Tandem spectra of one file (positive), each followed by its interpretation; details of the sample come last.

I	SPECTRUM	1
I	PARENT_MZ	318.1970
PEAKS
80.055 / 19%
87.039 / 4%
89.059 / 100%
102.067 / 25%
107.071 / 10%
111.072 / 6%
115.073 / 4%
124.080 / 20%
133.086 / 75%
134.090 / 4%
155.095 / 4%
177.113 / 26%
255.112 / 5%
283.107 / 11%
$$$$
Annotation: By mass alone: 107.071 C4H11O3+, 89.059 C4H9O2+. Often a marker: 89.059 (polyethylene glycol unit); isomers are possible. Retention 137 s.

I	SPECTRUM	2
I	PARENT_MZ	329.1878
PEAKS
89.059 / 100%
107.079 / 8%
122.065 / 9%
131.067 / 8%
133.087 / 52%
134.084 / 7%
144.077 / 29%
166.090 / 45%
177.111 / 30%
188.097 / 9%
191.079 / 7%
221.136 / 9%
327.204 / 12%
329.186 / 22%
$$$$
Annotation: Best ion formula, uncertain: C19H25N2O3+. This scan alone may not settle the call. Retention 137 s.

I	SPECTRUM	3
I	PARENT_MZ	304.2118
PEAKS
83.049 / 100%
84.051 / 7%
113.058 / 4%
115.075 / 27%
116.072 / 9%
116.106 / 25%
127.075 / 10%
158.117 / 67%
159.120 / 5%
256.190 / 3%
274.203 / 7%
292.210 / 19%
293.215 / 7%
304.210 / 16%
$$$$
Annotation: Best ion formula, uncertain: C15H30NO5+. Retention 138 s.
Assigned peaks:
- 83.049 C5H7O+
- 115.075 C6H11O2+
- 116.106 C6H14NO+
- 127.075 C7H11O2+
- 158.117 C8H16NO2+
- 304.210 C15H30NO5+ (precursor)

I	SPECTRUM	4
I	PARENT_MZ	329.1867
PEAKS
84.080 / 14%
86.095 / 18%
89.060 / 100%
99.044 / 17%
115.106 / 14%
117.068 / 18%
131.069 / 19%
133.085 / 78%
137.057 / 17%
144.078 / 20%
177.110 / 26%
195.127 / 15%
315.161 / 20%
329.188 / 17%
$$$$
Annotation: Best ion formula, uncertain: C19H25N2O3+. This scan alone may not settle the call. Retention 139 s.
Assigned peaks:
- 84.080 C5H10N+
- 86.095 C5H12N+
- 99.044 C5H7O2+
- 117.068 C9H9+
- 131.069 C6H11O3+
- 329.188 C19H25N2O3+ (precursor)

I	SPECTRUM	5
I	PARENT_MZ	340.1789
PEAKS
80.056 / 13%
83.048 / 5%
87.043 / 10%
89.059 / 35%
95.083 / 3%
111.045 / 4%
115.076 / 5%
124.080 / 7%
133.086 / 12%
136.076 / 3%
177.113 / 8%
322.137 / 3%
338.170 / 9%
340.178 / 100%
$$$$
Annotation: By mass alone: 136.076 C8H10NO+, 133.086 C6H13O3+, 115.076 C6H11O2+, 89.059 C4H9O2+, 87.043 C4H7O2+. Often a marker: 133.086 (polyethylene glycol unit), 89.059 (polyethylene glycol unit); isomers are possible. Retention 139 s.

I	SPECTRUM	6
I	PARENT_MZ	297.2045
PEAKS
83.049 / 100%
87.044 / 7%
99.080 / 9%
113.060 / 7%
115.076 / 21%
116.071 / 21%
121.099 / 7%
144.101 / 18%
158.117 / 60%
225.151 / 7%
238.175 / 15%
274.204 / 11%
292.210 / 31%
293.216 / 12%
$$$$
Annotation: By mass alone: 115.076 C6H11O2+, 87.044 C4H7O2+. Retention 139 s.

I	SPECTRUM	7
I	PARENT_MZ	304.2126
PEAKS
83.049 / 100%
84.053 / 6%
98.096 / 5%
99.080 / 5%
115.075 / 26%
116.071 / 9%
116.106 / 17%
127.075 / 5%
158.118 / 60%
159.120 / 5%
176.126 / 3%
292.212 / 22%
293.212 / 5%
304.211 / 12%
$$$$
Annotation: Best ion formula, uncertain: C15H30NO5+. Retention 140 s.
Assigned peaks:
- 83.049 C5H7O+
- 98.096 C6H12N+
- 99.080 C6H11O+
- 115.075 C6H11O2+
- 116.071 C5H10NO2+
- 116.106 C6H14NO+
- 127.075 C7H11O2+
- 158.118 C8H16NO2+
- 304.211 C15H30NO5+ (precursor)

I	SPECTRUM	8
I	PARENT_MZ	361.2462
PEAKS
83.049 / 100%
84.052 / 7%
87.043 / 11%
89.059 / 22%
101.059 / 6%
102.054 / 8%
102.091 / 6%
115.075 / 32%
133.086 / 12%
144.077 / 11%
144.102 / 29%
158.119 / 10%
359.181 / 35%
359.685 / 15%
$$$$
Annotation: By mass alone: 133.086 C6H13O3+, 102.054 C4H8NO2+, 89.059 C4H9O2+, 87.043 C4H7O2+. Often a marker: 89.059 (polyethylene glycol unit); isomers are possible. Retention 140 s.

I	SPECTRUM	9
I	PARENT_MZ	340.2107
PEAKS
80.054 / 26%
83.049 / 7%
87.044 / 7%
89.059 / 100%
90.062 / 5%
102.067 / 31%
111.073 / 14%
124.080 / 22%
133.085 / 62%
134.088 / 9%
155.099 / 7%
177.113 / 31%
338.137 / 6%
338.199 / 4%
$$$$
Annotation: Best ion formula, uncertain: C18H30NO5+. This scan alone may not settle the call. Retention 141 s.
Assigned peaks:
- 83.049 C5H7O+
- 87.044 C4H7O2+

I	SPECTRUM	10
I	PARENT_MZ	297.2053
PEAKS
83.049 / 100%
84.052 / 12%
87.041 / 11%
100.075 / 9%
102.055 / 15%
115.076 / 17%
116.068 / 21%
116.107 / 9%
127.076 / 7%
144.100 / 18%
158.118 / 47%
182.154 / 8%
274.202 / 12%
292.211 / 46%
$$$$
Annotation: By mass alone: 127.076 C7H11O2+, 115.076 C6H11O2+. Retention 141 s.

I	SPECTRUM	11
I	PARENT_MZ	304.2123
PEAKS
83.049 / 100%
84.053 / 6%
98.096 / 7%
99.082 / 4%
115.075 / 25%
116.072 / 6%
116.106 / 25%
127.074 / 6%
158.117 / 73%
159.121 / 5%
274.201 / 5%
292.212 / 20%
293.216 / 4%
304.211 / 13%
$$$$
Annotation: Best ion formula, uncertain: C15H30NO5+. Retention 141 s.
Assigned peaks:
- 83.049 C5H7O+
- 98.096 C6H12N+
- 115.075 C6H11O2+
- 116.106 C6H14NO+
- 127.074 C7H11O2+
- 158.117 C8H16NO2+
- 274.201 C14H28NO4+ loss of CH2O
- 304.211 C15H30NO5+ (precursor)

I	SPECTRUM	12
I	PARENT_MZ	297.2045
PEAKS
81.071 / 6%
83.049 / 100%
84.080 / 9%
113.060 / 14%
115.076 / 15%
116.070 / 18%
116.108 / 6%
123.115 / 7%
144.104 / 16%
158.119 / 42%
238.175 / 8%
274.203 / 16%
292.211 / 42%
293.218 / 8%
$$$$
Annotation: By mass alone: 116.108 C6H14NO+, 115.076 C6H11O2+, 84.080 C5H10N+. Retention 141 s.

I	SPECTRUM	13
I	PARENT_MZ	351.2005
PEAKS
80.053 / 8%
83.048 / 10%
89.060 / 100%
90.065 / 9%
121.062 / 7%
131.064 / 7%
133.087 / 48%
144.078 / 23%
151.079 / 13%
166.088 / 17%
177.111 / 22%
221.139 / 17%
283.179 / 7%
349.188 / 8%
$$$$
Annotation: Best ion formula, uncertain: C16H31O8+. This scan alone may not settle the call. Retention 142 s.
Chance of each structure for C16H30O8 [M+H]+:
- OCCOCCOCCOCC#CCOCCOCCOCCO (0.06)
- C#COCCOCCOCCOCCOCCOCCOCCO (0.04)
- other (0.90)
Assigned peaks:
- 83.048 C5H7O+
- 89.060 C4H9O2+
- 177.111 C8H17O4+
- 221.139 C10H21O5+

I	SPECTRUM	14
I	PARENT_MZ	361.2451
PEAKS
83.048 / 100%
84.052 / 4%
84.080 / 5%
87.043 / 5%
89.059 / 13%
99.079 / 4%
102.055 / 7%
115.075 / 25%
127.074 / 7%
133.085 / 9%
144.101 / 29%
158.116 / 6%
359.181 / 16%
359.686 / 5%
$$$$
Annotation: By mass alone: 102.055 C4H8NO2+, 89.059 C4H9O2+, 84.080 C5H10N+. Retention 142 s.

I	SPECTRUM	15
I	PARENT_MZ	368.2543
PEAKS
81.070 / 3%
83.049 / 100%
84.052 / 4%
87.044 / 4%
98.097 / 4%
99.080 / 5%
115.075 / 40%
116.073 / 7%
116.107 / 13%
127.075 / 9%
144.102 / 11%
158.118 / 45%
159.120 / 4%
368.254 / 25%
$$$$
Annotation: By mass alone: 158.118 C8H16NO2+. Formula candidates: C19H34N3O4+ (score 0.42, explains 83%). Retention 144 s.

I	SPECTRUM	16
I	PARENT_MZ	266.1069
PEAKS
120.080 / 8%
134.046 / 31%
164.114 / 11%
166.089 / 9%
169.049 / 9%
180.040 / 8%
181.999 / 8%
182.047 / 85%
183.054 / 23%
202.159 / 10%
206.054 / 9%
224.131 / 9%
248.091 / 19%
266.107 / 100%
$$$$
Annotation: Best ion formula, uncertain: C11H16N5OS+. Much of the strong signal is not assigned to this ion. Retention 144 s.

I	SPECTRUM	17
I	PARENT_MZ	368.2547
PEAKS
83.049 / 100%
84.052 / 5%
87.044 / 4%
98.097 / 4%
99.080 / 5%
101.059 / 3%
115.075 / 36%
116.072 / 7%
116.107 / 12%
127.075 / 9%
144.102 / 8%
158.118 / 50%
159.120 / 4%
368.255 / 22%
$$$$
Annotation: By mass alone: 158.118 C8H16NO2+. Formula candidates: C19H34N3O4+ (score 0.37, explains 85%). Retention 145 s.

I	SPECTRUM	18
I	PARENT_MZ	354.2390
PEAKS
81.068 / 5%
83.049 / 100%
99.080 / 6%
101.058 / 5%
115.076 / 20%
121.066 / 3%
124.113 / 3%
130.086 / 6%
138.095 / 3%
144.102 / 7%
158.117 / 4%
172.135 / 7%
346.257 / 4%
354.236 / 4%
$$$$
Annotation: Ion C18H32N3O4+, likely [M+H]+ of C18H31N3O4; structure open. Retention 145 s.
Assigned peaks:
- 83.049 C5H7O+
- 99.080 C6H11O+
- 115.076 C6H11O2+
- 130.086 C6H12NO2+
- 144.102 C7H14NO2+
- 354.236 C18H32N3O4+ (precursor)

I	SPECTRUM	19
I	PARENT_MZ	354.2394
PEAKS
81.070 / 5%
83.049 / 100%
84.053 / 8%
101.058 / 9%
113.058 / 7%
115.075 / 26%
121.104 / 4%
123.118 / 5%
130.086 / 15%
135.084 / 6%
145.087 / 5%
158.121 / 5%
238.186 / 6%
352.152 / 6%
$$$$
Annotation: Best ion formula, uncertain: C18H32N3O4+. Retention 146 s.
Assigned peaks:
- 81.070 C6H9+
- 83.049 C5H7O+
- 115.075 C6H11O2+
- 130.086 C6H12NO2+
- 145.087 C7H13O3+

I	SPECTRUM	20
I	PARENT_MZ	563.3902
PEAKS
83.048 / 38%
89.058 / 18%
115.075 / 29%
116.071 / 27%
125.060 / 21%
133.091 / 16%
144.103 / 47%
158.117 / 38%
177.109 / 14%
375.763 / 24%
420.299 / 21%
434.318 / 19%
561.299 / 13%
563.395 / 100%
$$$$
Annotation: By mass alone: 125.060 C7H9O2+, 116.071 C5H10NO2+. Retention 147 s.

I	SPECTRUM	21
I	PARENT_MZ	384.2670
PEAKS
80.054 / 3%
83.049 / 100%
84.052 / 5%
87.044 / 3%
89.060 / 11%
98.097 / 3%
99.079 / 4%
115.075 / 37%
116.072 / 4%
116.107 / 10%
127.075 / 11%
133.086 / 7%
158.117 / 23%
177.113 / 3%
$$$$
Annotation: By mass alone: 133.086 C6H13O3+, 89.060 C4H9O2+. Retention 147 s.

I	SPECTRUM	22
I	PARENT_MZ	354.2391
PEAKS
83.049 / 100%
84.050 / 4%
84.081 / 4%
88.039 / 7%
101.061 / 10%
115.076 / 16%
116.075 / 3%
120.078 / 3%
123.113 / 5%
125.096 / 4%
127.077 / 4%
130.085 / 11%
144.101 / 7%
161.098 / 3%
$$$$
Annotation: Best ion formula, uncertain: C18H32N3O4+. Retention 147 s.
Assigned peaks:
- 83.049 C5H7O+
- 88.039 C3H6NO2+
- 125.096 C8H13O+
- 130.085 C6H12NO2+
- 144.101 C7H14NO2+

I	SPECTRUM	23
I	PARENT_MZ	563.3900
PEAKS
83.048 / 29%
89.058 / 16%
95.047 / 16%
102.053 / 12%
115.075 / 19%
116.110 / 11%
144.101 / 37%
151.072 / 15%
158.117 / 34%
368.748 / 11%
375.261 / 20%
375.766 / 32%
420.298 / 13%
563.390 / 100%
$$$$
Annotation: Unassigned. Retention 148 s.

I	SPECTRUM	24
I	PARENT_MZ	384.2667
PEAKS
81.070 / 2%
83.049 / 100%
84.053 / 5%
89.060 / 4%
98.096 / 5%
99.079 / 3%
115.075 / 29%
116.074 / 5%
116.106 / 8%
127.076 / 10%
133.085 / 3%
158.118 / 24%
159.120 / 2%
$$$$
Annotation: By mass alone: 158.118 C8H16NO2+, 127.076 C7H11O2+. Retention 148 s.

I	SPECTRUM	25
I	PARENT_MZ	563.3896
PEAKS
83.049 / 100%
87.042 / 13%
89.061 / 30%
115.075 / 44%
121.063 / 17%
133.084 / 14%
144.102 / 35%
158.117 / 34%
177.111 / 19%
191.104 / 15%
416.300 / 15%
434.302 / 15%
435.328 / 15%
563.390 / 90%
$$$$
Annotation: By mass alone: 144.102 C7H14NO2+. Retention 148 s.

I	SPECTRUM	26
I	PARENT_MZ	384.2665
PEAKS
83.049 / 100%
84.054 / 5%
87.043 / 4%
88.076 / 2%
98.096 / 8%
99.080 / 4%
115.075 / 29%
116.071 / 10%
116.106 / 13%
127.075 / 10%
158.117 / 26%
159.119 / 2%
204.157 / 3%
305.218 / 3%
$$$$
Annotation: By mass alone: 116.071 C5H10NO2+, 98.096 C6H12N+. Retention 149 s.

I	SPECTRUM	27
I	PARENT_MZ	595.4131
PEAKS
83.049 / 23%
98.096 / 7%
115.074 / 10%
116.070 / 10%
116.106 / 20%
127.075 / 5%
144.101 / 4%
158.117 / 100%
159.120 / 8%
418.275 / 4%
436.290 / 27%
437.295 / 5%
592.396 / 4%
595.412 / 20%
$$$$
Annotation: By mass alone: 116.070 C5H10NO2+, 98.096 C6H12N+. Retention 153 s.

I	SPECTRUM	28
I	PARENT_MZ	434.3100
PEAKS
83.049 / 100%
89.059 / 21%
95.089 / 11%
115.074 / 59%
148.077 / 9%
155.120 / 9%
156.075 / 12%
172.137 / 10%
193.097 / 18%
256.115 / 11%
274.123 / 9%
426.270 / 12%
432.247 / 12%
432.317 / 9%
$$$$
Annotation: Best ion formula, uncertain: C22H44NO7+. Retention 157 s.
Chance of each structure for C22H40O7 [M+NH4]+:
- Agaric Acid, CCCCCCCCCCCCCCCCC(C(=O)O)C(O)(CC(=O)O)C(=O)O (0.25)
- other (0.75)
Assigned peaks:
- 83.049 C5H7O+
- 89.059 C4H9O2+
- 115.074 C6H11O2+

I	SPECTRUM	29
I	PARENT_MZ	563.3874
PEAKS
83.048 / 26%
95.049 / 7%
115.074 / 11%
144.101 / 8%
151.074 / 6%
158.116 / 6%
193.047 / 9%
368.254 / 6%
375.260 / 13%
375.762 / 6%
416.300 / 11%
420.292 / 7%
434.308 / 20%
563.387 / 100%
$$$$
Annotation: Unknown. Retention 159 s.

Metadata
Organism or sample type: Homo sapiens
Acquired on: maXis
Extract: 90% ethanol
Material: feces (swab extract)
Data set: AMG 500 09202016
Tags: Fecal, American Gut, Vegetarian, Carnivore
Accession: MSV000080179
